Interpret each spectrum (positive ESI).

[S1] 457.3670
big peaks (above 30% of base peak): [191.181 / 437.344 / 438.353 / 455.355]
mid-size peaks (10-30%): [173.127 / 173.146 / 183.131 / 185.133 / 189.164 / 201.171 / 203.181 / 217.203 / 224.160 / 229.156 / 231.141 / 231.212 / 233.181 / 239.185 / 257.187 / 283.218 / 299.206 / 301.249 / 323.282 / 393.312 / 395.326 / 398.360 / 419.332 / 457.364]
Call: Ion formula probably C30H49O3+. Some main peaks are unassigned, so the spectrum may be mixed. tR 8.5 min.

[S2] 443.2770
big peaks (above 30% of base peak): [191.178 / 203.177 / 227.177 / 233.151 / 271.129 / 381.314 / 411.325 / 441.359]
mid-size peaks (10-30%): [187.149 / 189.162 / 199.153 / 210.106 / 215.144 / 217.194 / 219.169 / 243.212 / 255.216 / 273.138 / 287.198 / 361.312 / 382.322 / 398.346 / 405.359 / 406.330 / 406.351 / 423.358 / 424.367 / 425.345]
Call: Ion formula probably C25H40NaO5+. tR 8.5 min.

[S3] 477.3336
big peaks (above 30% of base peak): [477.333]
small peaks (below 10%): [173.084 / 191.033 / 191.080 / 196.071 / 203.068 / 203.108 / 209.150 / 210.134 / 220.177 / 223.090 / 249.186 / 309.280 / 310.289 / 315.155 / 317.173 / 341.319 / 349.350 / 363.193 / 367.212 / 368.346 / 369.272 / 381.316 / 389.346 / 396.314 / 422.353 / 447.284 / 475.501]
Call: Ion formula probably C30H46NaO3+. Another ion of the same compound would help confirm this. tR 8.6 min.

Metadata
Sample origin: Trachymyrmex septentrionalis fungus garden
Acquired on: maXis
Sample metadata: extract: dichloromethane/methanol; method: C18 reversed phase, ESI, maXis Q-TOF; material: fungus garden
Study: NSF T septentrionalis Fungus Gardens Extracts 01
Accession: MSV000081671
